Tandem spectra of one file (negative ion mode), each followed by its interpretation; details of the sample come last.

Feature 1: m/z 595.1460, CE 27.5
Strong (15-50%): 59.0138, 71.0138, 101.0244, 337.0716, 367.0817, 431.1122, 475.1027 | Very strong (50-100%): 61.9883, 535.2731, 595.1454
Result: The ion is C30H27O13-. Estimated probability 0.99.
Fragment ions: 59.0138 C2H3O2-; 71.0138 C3H3O2-; 101.0244 C4H5O3-; 337.0716 C19H13O6-; 595.1454 C30H27O13- (precursor)

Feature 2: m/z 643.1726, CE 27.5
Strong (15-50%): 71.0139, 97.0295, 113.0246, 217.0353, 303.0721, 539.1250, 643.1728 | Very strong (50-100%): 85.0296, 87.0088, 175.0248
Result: Tentatively CC1OC(O)C(OC2OC(C(=O)O)C(OC3OC(C)C(O)C(O)C3OC3OC(C(=O)O)=CC(O)C3O)C(O)C2O)C(O)C1O or a related isomer (C24H36O20, [M-H]-). Class: Organooxygen compounds. Estimated probability 0.52.
Possible structures for C24H36O20 [M-H]- (probability): CC1OC(O)C(OC2OC(C(=O)O)C(OC3OC(C)C(O)C(O)C3OC3OC(C(=O)O)=CC(O)C3O)C(O)C2O)C(O)C1O (0.34); none of these (0.66)
Fragment ions: 71.0139 C3H3O2-; 85.0296 C4H5O2-; 87.0088 C3H3O3-; 97.0295 C5H5O2-; 113.0246 C5H5O3-; 175.0248 C6H7O6-; 217.0353 C8H9O7-; 303.0721 C12H15O9-; 539.1250 C20H27O17-; 643.1728 C24H35O20- (precursor)

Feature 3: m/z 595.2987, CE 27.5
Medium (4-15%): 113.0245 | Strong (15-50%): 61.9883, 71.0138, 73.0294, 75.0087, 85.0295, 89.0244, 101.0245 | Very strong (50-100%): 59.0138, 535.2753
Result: Ion formula probably C27H47O14-. Estimated probability 0.81.
Fragment ions: 59.0138 C2H3O2-; 71.0138 C3H3O2-; 73.0294 C3H5O2-; 75.0087 C2H3O3-; 85.0295 C4H5O2-; 89.0244 C3H5O3-; 101.0245 C4H5O3-; 113.0245 C5H5O3-; 535.2753 C25H43O12-

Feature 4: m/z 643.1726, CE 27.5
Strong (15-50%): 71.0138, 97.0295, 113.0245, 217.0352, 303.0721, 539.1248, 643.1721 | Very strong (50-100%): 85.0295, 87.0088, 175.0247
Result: Tentatively CC1OC(O)C(OC2OC(C(=O)O)C(OC3OC(C)C(O)C(O)C3OC3OC(C(=O)O)=CC(O)C3O)C(O)C2O)C(O)C1O or a related isomer (C24H36O20, [M-H]-). Class: Organooxygen compounds. Estimated probability 0.52.
Possible structures for C24H36O20 [M-H]- (probability): CC1OC(O)C(OC2OC(C(=O)O)C(OC3OC(C)C(O)C(O)C3OC3OC(C(=O)O)=CC(O)C3O)C(O)C2O)C(O)C1O (0.34); none of these (0.66)
Fragment ions: 71.0138 C3H3O2-; 85.0295 C4H5O2-; 87.0088 C3H3O3-; 97.0295 C5H5O2-; 113.0245 C5H5O3-; 175.0247 C6H7O6-; 217.0352 C8H9O7-; 303.0721 C12H15O9-; 539.1248 C20H27O17-; 643.1721 C24H35O20- (precursor)

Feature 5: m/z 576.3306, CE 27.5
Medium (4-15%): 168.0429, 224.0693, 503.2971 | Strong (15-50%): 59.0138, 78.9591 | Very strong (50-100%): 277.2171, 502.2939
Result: Likely formula C26H48NO7P ([M+CH3COO]-, ion C28H51NO9P-). Class: Glycerophospholipids. Estimated probability 0.85.
Fragment ions: 59.0138 C2H3O2-; 78.9591 O3P-; 168.0429 C4H11NO4P-; 224.0693 C7H15NO5P-; 277.2171 C18H29O2-; 502.2939 C25H45NO7P-

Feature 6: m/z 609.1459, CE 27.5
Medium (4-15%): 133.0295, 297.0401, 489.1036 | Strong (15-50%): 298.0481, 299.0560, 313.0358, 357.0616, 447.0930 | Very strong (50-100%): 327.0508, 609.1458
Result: Tentatively Orientin 7-glucoside, O=c1cc(-c2ccc(O)c(O)c2)oc2c(C3OC(CO)C(O)C(O)C3O)c(OC3OC(CO)C(O)C(O)C3O)cc(O)c12 or a related isomer (C27H30O16, [M-H]-). Estimated probability 0.52.
Fragment ions: 133.0295 C8H5O2-; 297.0401 C16H9O6-; 298.0481 C16H10O6-•; 299.0560 C16H11O6-; 313.0358 C16H9O7-; 327.0508 C17H11O7-; 357.0616 C18H13O8-; 447.0930 C21H19O11-; 489.1036 C23H21O12-; 609.1458 C27H29O16- (precursor)

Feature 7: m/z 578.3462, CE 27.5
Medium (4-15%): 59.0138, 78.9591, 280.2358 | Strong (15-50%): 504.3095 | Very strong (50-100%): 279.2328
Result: A weak lead: LPC 18:2, C26H50NO7P, [M+CH3COO]-. Estimated probability 0.50.
Fragment ions: 59.0138 C2H3O2-; 78.9591 O3P-; 279.2328 C18H31O2-; 504.3095 C25H47NO7P-

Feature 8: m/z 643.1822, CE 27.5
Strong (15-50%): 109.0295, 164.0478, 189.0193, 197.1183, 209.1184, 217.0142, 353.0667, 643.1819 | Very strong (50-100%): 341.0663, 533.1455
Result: Ion formula probably C35H31O12-. Estimated probability 0.81.
Fragment ions: 109.0295 C6H5O2-; 164.0478 C9H8O3-•; 197.1183 C11H17O3-; 209.1184 C12H17O3-; 341.0663 C18H13O7-; 353.0667 C19H13O7-; 533.1455 C29H25O10-; 643.1819 C35H31O12- (precursor)

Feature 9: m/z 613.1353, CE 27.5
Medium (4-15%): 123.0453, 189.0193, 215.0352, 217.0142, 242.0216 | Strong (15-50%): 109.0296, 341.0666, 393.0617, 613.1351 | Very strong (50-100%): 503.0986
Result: Ion formula probably C33H25O12-. Estimated probability 0.89.
Fragment ions: 109.0296 C6H5O2-; 123.0453 C7H7O2-; 215.0352 C12H7O4-; 341.0666 C18H13O7-; 393.0617 C21H13O8-; 503.0986 C27H19O10-; 613.1351 C33H25O12- (precursor)

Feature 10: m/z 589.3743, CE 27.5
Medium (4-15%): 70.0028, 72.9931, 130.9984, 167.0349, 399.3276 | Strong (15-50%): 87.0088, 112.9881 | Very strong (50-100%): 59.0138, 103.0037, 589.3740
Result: Likely formula C34H54O8 ([M-H]-, ion C34H53O8-). Estimated probability 0.88.
Fragment ions: 59.0138 C2H3O2-; 72.9931 C2HO3-; 87.0088 C3H3O3-; 103.0037 C3H3O4-; 112.9881 C4HO4-; 130.9984 C4H3O5-; 167.0349 C8H7O4-; 399.3276 C27H43O2-; 589.3740 C34H53O8- (precursor)

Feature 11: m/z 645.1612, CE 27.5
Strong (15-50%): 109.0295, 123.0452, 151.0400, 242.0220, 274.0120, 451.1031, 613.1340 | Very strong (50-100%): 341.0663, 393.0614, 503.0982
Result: Ion formula probably C34H29O13-. Estimated probability 0.77.
Fragment ions: 109.0295 C6H5O2-; 123.0452 C7H7O2-; 151.0400 C8H7O3-; 341.0663 C18H13O7-; 393.0614 C21H13O8-; 451.1031 C24H19O9-; 503.0982 C27H19O10-

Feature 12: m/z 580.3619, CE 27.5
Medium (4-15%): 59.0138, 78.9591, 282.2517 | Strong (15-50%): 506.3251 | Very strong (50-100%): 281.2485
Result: A weak lead: LPC 18:1, C26H52NO7P, [M+CH3COO]-. Estimated probability 0.58.
Fragment ions: 59.0138 C2H3O2-; 78.9591 O3P-; 281.2485 C18H33O2-; 506.3251 C25H49NO7P-

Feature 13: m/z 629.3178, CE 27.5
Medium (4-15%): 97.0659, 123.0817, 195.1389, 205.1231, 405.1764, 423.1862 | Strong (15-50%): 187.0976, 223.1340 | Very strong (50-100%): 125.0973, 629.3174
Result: Ion formula probably C31H49O13-. Estimated probability 0.51.
Fragment ions: 97.0659 C6H9O-; 123.0817 C8H11O-; 125.0973 C8H13O-; 187.0976 C9H15O4-; 195.1389 C12H19O2-; 205.1231 C13H17O2-; 223.1340 C13H19O3-; 405.1764 C18H29O10-; 629.3174 C31H49O13- (precursor)

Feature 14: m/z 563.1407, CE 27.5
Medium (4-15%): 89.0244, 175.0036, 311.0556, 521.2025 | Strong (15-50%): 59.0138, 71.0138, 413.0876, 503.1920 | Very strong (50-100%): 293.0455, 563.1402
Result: Tentatively O=c1cc(-c2ccc(O)cc2)oc2c(C3OC(CO)C(O)C(O)C3OC3OCC(O)C(O)C3O)c(O)cc(O)c12 or a related isomer (C26H28O14, [M-H]-). Class: Flavonoids. Estimated probability 0.52.
Possible structures for C26H28O14 [M-H]- (probability): O=c1cc(-c2ccc(O)cc2)oc2c(C3OC(CO)C(O)C(O)C3OC3OCC(O)C(O)C3O)c(O)cc(O)c12 (0.09); Isovitexin 2''-O-arabinoside, O=c1cc(-c2ccc(O)cc2)oc2cc(O)c(C3OC(CO)C(O)C(O)C3OC3OCC(O)C(O)C3O)c(O)c12 (0.06); none of these (0.85)
Fragment ions: 59.0138 C2H3O2-; 71.0138 C3H3O2-; 89.0244 C3H5O3-; 293.0455 C17H9O5-; 413.0876 C21H17O9-; 563.1402 C26H27O14- (precursor)

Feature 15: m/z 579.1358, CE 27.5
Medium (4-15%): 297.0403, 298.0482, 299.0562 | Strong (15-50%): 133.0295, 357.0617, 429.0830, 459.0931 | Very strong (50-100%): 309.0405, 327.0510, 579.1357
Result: Tentatively O=c1cc(-c2ccc(O)c(O)c2)oc2cc(O)c(C3OC(CO)C(O)C(O)C3OC3OC(CO)C(O)C3O)c(O)c12 or a related isomer (C26H28O15, [M-H]-). Class: Flavonoids. Estimated probability 0.52.
Fragment ions: 133.0295 C8H5O2-; 297.0403 C16H9O6-; 298.0482 C16H10O6-•; 299.0562 C16H11O6-; 309.0405 C17H9O6-; 327.0510 C17H11O7-; 357.0617 C18H13O8-; 429.0830 C21H17O10-; 459.0931 C22H19O11-; 579.1357 C26H27O15- (precursor)

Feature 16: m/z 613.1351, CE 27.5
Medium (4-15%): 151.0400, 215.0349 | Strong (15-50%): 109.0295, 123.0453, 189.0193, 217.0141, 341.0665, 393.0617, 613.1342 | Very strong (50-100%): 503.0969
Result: Ion formula probably C33H25O12-. Estimated probability 0.89.
Fragment ions: 109.0295 C6H5O2-; 123.0453 C7H7O2-; 151.0400 C8H7O3-; 215.0349 C12H7O4-; 341.0665 C18H13O7-; 393.0617 C21H13O8-; 613.1342 C33H25O12- (precursor)

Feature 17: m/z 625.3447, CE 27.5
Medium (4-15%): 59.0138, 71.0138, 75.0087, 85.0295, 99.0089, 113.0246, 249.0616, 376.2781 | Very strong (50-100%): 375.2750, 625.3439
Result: Likely formula C29H54O14 ([M-H]-, ion C29H53O14-). Estimated probability 0.80.
Fragment ions: 59.0138 C2H3O2-; 71.0138 C3H3O2-; 75.0087 C2H3O3-; 85.0295 C4H5O2-; 99.0089 C4H3O3-; 113.0246 C5H5O3-; 249.0616 C9H13O8-; 375.2750 C20H39O6-; 625.3439 C29H53O14- (precursor)

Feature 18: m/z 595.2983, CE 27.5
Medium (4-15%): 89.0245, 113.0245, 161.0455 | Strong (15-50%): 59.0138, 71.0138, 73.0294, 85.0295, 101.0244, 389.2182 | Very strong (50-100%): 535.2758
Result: Likely formula C25H44O12 ([M+CH3COO]-, ion C27H47O14-). Estimated probability 0.80.
Fragment ions: 59.0138 C2H3O2-; 71.0138 C3H3O2-; 73.0294 C3H5O2-; 85.0295 C4H5O2-; 89.0245 C3H5O3-; 101.0244 C4H5O3-; 113.0245 C5H5O3-; 161.0455 C6H9O5-; 389.2182 C19H33O8-; 535.2758 C25H43O12-

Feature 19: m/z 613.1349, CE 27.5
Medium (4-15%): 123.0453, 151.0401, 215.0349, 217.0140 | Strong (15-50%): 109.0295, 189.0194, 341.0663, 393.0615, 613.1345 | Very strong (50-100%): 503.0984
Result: Ion formula probably C33H25O12-. Estimated probability 0.89.
Fragment ions: 109.0295 C6H5O2-; 123.0453 C7H7O2-; 151.0401 C8H7O3-; 215.0349 C12H7O4-; 341.0663 C18H13O7-; 393.0615 C21H13O8-; 503.0984 C27H19O10-; 613.1345 C33H25O12- (precursor)

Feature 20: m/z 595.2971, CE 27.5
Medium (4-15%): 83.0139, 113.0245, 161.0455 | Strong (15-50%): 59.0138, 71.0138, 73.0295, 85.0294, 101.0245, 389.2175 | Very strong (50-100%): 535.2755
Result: Ion formula probably C27H47O14-. Estimated probability 0.68.
Fragment ions: 59.0138 C2H3O2-; 71.0138 C3H3O2-; 73.0295 C3H5O2-; 83.0139 C4H3O2-; 85.0294 C4H5O2-; 101.0245 C4H5O3-; 113.0245 C5H5O3-; 161.0455 C6H9O5-; 535.2755 C25H43O12-

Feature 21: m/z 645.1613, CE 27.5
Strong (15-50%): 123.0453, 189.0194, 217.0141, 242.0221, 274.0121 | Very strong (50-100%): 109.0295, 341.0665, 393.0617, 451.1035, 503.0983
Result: Ion formula probably C34H29O13-. Estimated probability 0.77.
Fragment ions: 109.0295 C6H5O2-; 123.0453 C7H7O2-; 341.0665 C18H13O7-; 393.0617 C21H13O8-; 451.1035 C24H19O9-; 503.0983 C27H19O10-

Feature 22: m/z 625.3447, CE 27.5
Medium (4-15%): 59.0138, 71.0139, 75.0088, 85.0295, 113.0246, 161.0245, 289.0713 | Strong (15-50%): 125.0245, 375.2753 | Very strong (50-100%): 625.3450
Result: Ion formula probably C29H53O14-. Estimated probability 0.81.
Fragment ions: 59.0138 C2H3O2-; 71.0139 C3H3O2-; 75.0088 C2H3O3-; 85.0295 C4H5O2-; 113.0246 C5H5O3-; 125.0245 C6H5O3-; 161.0245 C9H5O3-; 289.0713 C15H13O6-; 375.2753 C20H39O6-; 625.3450 C29H53O14- (precursor)

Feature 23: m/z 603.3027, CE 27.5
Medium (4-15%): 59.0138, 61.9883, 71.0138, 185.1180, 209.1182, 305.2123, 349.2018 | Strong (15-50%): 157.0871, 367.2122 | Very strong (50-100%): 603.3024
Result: Ion formula probably C29H47O13-. Estimated probability 0.59.
Fragment ions: 59.0138 C2H3O2-; 71.0138 C3H3O2-; 157.0871 C8H13O3-; 185.1180 C10H17O3-; 209.1182 C12H17O3-; 305.2123 C19H29O3-; 349.2018 C20H29O5-; 367.2122 C20H31O6-; 603.3024 C29H47O13- (precursor)

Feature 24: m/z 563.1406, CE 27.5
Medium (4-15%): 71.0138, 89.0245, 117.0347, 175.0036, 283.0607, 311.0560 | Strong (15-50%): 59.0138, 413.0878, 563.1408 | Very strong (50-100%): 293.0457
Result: Tentatively O=c1cc(-c2ccc(O)cc2)oc2c(C3OC(CO)C(O)C(O)C3OC3OCC(O)C(O)C3O)c(O)cc(O)c12 or a related isomer (C26H28O14, [M-H]-). Class: Flavonoids. Estimated probability 0.52.
Possible structures for C26H28O14 [M-H]- (probability): O=c1cc(-c2ccc(O)cc2)oc2c(C3OC(CO)C(O)C(O)C3OC3OCC(O)C(O)C3O)c(O)cc(O)c12 (0.10); Isovitexin 2''-O-arabinoside, O=c1cc(-c2ccc(O)cc2)oc2cc(O)c(C3OC(CO)C(O)C(O)C3OC3OCC(O)C(O)C3O)c(O)c12 (0.06); none of these (0.84)
Fragment ions: 59.0138 C2H3O2-; 71.0138 C3H3O2-; 89.0245 C3H5O3-; 117.0347 C8H5O-; 283.0607 C16H11O5-; 293.0457 C17H9O5-; 311.0560 C17H11O6-; 413.0878 C21H17O9-; 563.1408 C26H27O14- (precursor)

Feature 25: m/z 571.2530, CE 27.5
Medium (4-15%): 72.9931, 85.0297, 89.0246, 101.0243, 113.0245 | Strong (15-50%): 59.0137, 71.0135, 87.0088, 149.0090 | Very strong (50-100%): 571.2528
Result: Formula candidates: C24H44O13P-, score 0.79. Assuming C24H44O13P-: main product ions: 149.0090 C4H5O6-, 113.0245 C5H5O3-, 101.0243 C4H5O3-, 89.0246 C3H5O3-, 87.0088 C3H3O3-, 85.0297 C4H5O2-, 72.9931 C2HO3-, 71.0135 C3H3O2-, 59.0137 C2H3O2-.

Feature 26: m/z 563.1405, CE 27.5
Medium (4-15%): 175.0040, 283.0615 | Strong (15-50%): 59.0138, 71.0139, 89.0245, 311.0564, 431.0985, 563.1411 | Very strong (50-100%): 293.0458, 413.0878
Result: Tentatively O=c1cc(-c2ccc(O)cc2)oc2c(C3OC(CO)C(O)C(O)C3OC3OCC(O)C(O)C3O)c(O)cc(O)c12 or a related isomer (C26H28O14, [M-H]-). Class: Flavonoids. Estimated probability 0.52.
Possible structures for C26H28O14 [M-H]- (probability): O=c1cc(-c2ccc(O)cc2)oc2c(C3OC(CO)C(O)C(O)C3OC3OCC(O)C(O)C3O)c(O)cc(O)c12 (0.10); Isovitexin 2''-O-arabinoside, O=c1cc(-c2ccc(O)cc2)oc2cc(O)c(C3OC(CO)C(O)C(O)C3OC3OCC(O)C(O)C3O)c(O)c12 (0.06); none of these (0.84)
Fragment ions: 59.0138 C2H3O2-; 71.0139 C3H3O2-; 89.0245 C3H5O3-; 283.0615 C16H11O5-; 293.0458 C17H9O5-; 311.0564 C17H11O6-; 413.0878 C21H17O9-; 431.0985 C21H19O10-; 563.1411 C26H27O14- (precursor)

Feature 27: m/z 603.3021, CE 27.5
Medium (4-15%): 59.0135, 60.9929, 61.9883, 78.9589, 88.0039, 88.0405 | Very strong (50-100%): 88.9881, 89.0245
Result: Low-mass fragments fit 89.0245 C3H5O3-, 88.0405 C3H6NO2-.

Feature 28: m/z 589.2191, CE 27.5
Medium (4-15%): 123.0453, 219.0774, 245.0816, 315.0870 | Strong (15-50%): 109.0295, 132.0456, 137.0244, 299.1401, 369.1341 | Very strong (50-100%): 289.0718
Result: Formula candidates: C32H33N2O9-, score 0.52. Top candidate: [M-H]- of C32H34N2O9. Assuming C32H33N2O9-: assigned ions: 369.1341 C21H21O6-, 315.0870 C17H15O6-, 299.1401 C17H19N2O3-, 289.0718 C15H13O6-, 245.0816 C14H13O4-, 219.0774 C11H11N2O3-, 137.0244 C7H5O3-, 132.0456 C8H6NO-, 123.0453 C7H7O2-, 109.0295 C6H5O2-.

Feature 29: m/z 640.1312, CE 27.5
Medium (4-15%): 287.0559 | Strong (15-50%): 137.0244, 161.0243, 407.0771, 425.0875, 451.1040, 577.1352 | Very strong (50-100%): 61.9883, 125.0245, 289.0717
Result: Ion formula probably C30H26NO15-. Estimated probability 0.77.
Fragment ions: 125.0245 C6H5O3-; 137.0244 C7H5O3-; 161.0243 C9H5O3-; 287.0559 C15H11O6-; 289.0717 C15H13O6-; 407.0771 C22H15O8-; 425.0875 C22H17O9-; 451.1040 C24H19O9-

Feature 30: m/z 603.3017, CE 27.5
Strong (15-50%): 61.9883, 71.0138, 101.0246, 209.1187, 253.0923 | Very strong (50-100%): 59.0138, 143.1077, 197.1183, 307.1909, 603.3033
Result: Ion formula probably C29H47O13-. Estimated probability 0.59.
Fragment ions: 59.0138 C2H3O2-; 71.0138 C3H3O2-; 101.0246 C4H5O3-; 143.1077 C8H15O2-; 197.1183 C11H17O3-; 209.1187 C12H17O3-; 253.0923 C9H17O8-; 603.3033 C29H47O13- (precursor)

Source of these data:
Species named by the depositors: Tamarindus indica
Acquired on: Q Exactive
Study: Reference metabolome of Tamarindus indica, several tissues, redundant spectra removed
